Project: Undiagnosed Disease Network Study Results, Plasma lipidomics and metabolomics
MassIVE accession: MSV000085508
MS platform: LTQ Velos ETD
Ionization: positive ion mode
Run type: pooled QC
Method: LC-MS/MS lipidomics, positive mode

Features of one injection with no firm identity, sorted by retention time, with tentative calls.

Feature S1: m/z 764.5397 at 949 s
610.564 6
592.504 82 C33H71NO5P+
570.541 61 C35H72NO4+
569.732 4
522.275 3
194.982 100
Annotation?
Ion formula probably C40H79NO10P+. Class: Glycerophospholipids.

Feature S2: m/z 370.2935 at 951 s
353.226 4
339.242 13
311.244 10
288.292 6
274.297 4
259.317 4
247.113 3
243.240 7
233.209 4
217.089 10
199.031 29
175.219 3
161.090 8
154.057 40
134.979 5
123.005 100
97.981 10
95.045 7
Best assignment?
Ion formula probably C21H40NO4+. Much of the strong signal is not assigned to this ion.

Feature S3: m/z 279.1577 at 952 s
149.023 100 C8H5O3+
Best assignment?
C16H23O4+; most likely C16H22O4 as [M+H]+. No structure assigned. Class: Benzene and substituted derivatives.
Structure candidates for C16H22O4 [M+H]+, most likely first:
  0.27 Dibutyl phthalate, CCCCOC(=O)c1ccccc1C(=O)OCCCC
  0.06 Diisobutyl phthalate, CC(C)COC(=O)c1ccccc1C(=O)OCC(C)C
  0.05 Octyl hydrogen phthalate, CCCCCCCCOC(=O)c1ccccc1C(=O)O
  0.62 not listed

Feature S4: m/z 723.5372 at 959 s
723.540 4 C39H77N2NaO6P+ (precursor)
664.467 42 C36H68NNaO6P+
540.474 100
146.982 11 C2H5NaO4P+
Annotation?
Tentatively the lipid SM 34:2;O2 (C39H77N2O6P, [M+Na]+).

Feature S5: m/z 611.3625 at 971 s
555.301 25 C36H44O3P+
499.239 100 C32H36O3P+
443.176 12 C28H28O3P+
Identity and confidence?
Ion formula probably C40H52O3P+. Class: Benzene and substituted derivatives.
Structure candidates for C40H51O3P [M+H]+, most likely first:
  0.10 CC(C)(C)c1ccc(OP(Oc2ccc(-c3ccccc3)cc2)Oc2ccc(C(C)(C)C)cc2C(C)(C)C)c(C(C)(C)C)c1 (in silico)
  0.90 not listed

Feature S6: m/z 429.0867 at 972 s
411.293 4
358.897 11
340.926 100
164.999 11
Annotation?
Likely siloxane background ion. A better scan would help confirm this.

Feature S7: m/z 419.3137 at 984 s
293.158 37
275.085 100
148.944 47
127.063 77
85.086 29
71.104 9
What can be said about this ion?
Composition C26H43O4+; not identified further. A better scan would help confirm this. Much of the strong signal is not assigned to this ion.

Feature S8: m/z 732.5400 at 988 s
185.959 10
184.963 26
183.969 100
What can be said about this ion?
Ion formula probably C40H77NO8P+. The selected precursor is its M+2 isotope peak.
